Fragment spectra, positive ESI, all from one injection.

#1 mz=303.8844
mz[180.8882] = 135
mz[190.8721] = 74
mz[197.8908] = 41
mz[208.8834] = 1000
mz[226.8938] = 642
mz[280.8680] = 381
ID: Likely inorganic or metal-containing ion. Confidence 0.80. Retention time: 20 s.

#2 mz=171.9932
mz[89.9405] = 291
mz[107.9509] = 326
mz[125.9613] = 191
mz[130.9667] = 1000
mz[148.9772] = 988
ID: Likely inorganic or metal-containing ion. Confidence 0.80. Retention time: 20 s.

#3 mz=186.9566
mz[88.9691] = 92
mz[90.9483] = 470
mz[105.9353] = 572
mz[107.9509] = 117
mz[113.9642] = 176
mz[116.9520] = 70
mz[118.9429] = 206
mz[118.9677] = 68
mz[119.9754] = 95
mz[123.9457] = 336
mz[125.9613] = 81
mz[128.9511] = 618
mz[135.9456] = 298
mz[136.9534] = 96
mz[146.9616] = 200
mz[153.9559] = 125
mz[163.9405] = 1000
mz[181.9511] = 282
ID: Likely inorganic or metal-containing ion. Confidence 0.80. Retention time: 30 s.

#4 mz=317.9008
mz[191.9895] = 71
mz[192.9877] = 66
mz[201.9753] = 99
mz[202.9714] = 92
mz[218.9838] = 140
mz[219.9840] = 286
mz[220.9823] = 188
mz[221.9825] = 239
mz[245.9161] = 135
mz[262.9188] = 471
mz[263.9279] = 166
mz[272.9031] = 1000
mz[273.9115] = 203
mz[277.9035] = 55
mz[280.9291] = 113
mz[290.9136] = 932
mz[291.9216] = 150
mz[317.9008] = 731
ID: Likely inorganic or metal-containing ion. Confidence 0.80. Retention time: 30 s.

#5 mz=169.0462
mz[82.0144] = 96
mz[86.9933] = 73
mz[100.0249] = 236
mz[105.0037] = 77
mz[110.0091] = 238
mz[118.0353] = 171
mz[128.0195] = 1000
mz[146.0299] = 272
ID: Likely magnesium adduct ion: MgC5H9N2O3+. Confidence 0.93. Retention time: 31 s.

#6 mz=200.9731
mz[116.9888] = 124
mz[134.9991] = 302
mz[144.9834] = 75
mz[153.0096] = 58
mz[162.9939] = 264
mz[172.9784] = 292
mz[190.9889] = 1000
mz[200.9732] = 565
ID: Likely calcium adduct ion: CaC8H3NO3+. Confidence 0.93. Retention time: 31 s.

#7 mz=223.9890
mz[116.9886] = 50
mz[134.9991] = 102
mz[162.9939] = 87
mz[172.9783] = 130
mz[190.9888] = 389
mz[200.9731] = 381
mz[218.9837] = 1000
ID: Likely metal adduct ion. Confidence 0.58. Retention time: 31 s.

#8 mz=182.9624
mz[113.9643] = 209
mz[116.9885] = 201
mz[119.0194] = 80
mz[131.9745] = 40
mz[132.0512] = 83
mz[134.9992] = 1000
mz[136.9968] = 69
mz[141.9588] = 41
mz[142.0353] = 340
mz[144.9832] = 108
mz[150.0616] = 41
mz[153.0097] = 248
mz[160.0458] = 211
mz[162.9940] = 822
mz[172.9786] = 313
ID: Likely inorganic or metal-containing ion. A better scan would help confirm this. Confidence 0.74. Retention time: 31 s.

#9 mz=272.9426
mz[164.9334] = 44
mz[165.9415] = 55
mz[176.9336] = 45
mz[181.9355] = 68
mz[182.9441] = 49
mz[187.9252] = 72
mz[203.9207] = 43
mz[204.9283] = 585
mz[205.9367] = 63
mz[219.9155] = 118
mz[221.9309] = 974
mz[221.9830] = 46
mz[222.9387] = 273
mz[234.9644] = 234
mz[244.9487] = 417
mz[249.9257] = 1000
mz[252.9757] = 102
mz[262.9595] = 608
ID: Likely inorganic or metal-containing ion. Confidence 0.80. Retention time: 31 s.

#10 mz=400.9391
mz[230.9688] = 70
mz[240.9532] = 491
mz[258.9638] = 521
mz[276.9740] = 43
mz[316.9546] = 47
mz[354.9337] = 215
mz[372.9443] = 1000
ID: Likely inorganic or metal-containing ion. Confidence 0.80. Retention time: 32 s.

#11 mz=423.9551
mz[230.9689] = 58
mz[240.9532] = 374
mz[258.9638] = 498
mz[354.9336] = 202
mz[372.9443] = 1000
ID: Likely inorganic or metal-containing ion. Confidence 0.80. Retention time: 32 s.

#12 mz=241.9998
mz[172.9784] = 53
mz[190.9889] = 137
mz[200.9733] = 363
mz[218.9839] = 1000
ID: Likely inorganic or metal-containing ion. Confidence 0.80. Retention time: 32 s.

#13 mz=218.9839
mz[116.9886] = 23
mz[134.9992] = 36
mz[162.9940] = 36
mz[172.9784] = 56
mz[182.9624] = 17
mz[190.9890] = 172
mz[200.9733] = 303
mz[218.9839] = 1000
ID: Likely inorganic or metal-containing ion. A better scan would help confirm this. Confidence 0.78. Retention time: 32 s.

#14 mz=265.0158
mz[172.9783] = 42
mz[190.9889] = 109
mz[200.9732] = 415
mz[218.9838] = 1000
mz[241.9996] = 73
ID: Likely metal adduct ion. Confidence 0.66. Retention time: 32 s.

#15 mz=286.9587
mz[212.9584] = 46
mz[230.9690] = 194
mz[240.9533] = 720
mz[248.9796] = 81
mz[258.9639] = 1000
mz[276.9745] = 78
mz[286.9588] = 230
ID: Likely inorganic or metal-containing ion. Confidence 0.80. Retention time: 33 s.

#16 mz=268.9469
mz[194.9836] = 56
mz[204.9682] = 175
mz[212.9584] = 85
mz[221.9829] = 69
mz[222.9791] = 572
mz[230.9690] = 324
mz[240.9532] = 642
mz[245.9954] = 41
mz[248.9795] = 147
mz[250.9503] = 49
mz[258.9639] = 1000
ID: Likely inorganic or metal-containing ion. Confidence 0.80. Retention time: 33 s.

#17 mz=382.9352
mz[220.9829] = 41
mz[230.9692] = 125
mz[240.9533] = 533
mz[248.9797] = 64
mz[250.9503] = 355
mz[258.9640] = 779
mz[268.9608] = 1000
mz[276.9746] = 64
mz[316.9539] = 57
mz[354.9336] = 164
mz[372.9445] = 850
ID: Likely inorganic or metal-containing ion. Confidence 0.80. Retention time: 33 s.

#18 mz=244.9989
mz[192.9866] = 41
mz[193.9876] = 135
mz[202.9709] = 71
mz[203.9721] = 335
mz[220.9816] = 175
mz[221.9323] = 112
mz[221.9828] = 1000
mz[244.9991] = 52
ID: Likely inorganic or metal-containing ion. Confidence 0.80. Retention time: 33 s.

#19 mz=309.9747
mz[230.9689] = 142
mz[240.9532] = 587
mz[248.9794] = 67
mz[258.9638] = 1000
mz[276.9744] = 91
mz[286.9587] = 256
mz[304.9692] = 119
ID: Likely inorganic or metal-containing ion. Confidence 0.80. Retention time: 33 s.

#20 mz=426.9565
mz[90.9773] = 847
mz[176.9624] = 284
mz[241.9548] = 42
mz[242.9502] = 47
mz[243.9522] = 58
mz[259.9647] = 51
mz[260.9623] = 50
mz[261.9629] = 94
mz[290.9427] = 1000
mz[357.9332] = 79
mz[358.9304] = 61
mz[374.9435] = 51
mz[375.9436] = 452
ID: Likely inorganic or metal-containing ion. Confidence 0.80. Retention time: 33 s.

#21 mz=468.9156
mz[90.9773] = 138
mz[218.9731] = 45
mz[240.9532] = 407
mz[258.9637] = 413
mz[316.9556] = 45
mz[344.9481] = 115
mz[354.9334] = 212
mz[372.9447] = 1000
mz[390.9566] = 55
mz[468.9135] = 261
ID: Likely inorganic or metal-containing ion. Confidence 0.80. Retention time: 34 s.

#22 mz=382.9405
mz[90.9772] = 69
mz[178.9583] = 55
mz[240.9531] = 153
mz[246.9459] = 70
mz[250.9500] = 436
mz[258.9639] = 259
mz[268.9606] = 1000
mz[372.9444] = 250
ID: Likely inorganic or metal-containing ion. Confidence 0.80. Retention time: 34 s.

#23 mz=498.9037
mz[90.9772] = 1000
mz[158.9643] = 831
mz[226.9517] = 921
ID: Likely salt cluster ion: C7H3O10F6Na6+. Confidence 0.96. Retention time: 34 s.

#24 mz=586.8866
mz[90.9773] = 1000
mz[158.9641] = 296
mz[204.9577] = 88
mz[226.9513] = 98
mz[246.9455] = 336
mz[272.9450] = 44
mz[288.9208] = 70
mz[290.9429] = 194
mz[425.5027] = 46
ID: Likely inorganic or metal-containing ion. Confidence 0.80. Retention time: 34 s.

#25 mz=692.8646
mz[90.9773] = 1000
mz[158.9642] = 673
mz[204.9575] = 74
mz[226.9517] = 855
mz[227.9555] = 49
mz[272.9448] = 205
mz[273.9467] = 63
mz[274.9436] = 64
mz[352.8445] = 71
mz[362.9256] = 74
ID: Likely inorganic or metal-containing ion. Confidence 0.65. Retention time: 34 s.

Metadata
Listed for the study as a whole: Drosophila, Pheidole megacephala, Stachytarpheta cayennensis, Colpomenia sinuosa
Mass spectrometer: Q Exactive
Extract: methanol-water (7:3)
Latitude and longitude as deposited: 21.64 N, 158.07 W
Method: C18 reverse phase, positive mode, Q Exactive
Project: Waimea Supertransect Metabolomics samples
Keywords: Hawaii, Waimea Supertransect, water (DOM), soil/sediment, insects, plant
